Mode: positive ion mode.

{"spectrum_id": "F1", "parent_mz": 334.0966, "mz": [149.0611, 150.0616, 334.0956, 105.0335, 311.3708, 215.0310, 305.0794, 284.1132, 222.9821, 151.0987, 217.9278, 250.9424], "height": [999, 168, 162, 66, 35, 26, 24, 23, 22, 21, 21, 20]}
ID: No confident formula. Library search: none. Retention time: 1.3 min.

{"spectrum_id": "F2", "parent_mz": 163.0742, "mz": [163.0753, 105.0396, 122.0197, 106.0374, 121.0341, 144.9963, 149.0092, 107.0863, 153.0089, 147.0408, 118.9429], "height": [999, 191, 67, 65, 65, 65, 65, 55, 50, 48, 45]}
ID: Best ion formula, uncertain: C10H11O2+. A better scan would help confirm this. Retention time: 1.9 min.

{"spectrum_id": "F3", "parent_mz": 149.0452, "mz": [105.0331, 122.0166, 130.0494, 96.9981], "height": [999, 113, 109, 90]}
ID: Best ion formula, uncertain: C6H13S2+. Retention time: 1.9 min.

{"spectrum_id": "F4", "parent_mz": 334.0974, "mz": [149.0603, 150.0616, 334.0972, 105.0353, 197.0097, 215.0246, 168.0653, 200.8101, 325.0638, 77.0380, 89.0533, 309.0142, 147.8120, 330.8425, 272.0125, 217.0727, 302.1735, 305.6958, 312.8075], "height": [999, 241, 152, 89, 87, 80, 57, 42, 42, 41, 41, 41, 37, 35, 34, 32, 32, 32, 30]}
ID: No confident formula. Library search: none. Retention time: 2.2 min.

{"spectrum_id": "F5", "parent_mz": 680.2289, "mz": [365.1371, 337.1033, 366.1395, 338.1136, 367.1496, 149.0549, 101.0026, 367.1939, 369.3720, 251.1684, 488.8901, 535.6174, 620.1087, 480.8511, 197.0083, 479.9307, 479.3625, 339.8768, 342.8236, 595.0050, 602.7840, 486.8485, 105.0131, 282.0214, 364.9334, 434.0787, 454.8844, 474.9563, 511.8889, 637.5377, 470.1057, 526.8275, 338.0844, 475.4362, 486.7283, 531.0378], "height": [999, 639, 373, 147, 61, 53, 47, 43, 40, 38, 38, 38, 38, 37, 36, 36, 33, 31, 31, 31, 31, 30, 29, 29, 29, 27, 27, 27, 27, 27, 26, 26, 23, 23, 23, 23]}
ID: Ranked ion formulas (unconfirmed): C30H38N3O15+ 0.09. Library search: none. Retention time: 2.4 min.

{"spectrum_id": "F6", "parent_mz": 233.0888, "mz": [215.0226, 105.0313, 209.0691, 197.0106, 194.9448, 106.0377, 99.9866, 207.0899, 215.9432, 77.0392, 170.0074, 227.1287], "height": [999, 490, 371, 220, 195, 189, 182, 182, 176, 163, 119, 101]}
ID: Low-mass fragments fit 77.0392 C6H5+. No confident formula. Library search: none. Retention time: 3.7 min.

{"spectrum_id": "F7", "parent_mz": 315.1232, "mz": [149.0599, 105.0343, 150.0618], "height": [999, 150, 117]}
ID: Likely Diethylene glycol dibenzoate, O=C(OCCOCCOC(=O)c1ccccc1)c1ccccc1 (C18H18O5, [M+H]+). A better scan would help confirm this. Retention time: 4.0 min.
Chance of each structure for C18H18O5 [M+H]+: 83% Diethylene glycol dibenzoate, O=C(OCCOCCOC(=O)c1ccccc1)c1ccccc1; 17% none of these

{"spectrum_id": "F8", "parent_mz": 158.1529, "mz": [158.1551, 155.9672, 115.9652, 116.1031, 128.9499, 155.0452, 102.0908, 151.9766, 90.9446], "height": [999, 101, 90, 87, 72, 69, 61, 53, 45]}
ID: Precursor loses C4H8 to 102.0908. Best ion formula, uncertain: C9H20NO+. A better scan would help confirm this. Retention time: 4.2 min.

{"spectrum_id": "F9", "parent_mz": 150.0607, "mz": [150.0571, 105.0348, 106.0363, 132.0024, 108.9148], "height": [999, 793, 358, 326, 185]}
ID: Best ion formula, uncertain: C7H10NaO2+. The selected precursor is its M+1 isotope peak. Retention time: 5.7 min.

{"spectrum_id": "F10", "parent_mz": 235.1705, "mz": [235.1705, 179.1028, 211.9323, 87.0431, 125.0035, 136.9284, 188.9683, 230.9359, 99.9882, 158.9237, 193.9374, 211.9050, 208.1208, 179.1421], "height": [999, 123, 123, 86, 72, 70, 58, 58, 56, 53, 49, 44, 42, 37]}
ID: The ion is C15H23O2+. A better scan would help confirm this. Retention time: 5.8 min.

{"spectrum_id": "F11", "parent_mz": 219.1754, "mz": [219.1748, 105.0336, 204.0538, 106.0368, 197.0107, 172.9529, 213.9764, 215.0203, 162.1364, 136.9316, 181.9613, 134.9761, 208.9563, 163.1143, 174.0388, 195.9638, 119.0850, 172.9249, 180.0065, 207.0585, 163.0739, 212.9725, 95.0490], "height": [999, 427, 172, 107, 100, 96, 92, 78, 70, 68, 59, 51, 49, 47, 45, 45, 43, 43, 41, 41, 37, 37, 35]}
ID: Best ion formula, uncertain: C15H23O+. A better scan would help confirm this. Retention time: 6.0 min.

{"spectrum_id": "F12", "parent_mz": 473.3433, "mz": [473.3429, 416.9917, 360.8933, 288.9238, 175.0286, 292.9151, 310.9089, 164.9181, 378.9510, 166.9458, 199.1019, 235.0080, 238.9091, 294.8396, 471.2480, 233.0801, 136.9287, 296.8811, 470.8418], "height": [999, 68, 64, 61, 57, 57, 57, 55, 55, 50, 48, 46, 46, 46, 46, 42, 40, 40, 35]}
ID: Best ion formula, uncertain: C24H50NaO7+. A better scan would help confirm this. Retention time: 6.4 min.

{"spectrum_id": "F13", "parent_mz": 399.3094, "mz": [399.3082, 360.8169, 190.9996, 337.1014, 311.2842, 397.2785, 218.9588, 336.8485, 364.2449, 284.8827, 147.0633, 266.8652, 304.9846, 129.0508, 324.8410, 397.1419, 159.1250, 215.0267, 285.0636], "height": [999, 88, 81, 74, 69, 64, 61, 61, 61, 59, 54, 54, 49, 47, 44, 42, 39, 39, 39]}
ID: The ion is C21H44NaO5+. Another ion of the same compound would help confirm this. Retention time: 6.6 min.

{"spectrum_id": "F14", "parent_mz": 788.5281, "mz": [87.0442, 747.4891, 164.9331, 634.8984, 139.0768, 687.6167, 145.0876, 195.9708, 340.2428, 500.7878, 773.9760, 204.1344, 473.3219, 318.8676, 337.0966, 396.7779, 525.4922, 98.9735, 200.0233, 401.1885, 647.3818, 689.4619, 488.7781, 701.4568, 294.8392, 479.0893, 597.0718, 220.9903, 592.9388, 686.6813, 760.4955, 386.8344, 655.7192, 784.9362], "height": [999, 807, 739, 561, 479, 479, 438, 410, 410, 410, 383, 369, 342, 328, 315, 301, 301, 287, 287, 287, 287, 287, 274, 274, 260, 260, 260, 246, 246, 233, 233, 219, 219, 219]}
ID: Precursor loses C2H4 to 760.4955. Low-mass fragments fit 87.0442 C4H7O2+. No confident formula. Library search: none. Retention time: 6.6 min.

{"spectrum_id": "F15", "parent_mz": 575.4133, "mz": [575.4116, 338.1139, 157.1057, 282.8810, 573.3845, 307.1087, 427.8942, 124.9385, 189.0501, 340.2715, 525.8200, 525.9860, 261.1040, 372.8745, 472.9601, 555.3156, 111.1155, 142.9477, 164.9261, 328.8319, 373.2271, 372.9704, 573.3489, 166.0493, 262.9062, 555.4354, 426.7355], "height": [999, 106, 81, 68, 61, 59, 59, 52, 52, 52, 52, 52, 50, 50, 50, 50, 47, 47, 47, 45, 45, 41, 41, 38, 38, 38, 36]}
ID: The ion is C29H60NaO9+. Another ion of the same compound would help confirm this. Retention time: 6.8 min.

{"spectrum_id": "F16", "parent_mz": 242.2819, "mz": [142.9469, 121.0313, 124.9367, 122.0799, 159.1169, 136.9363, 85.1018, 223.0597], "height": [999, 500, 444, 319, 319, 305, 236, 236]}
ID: No confident formula. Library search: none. Retention time: 6.9 min.

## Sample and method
Source: Homo sapiens
Mass spectrometer: maXis
Study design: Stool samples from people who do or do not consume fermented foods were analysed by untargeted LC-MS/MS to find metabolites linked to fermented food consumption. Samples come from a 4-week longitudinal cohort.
This injection: material: feces
Title: Danone fermentation study
Keywords: fecal, fermentation, fermented foods
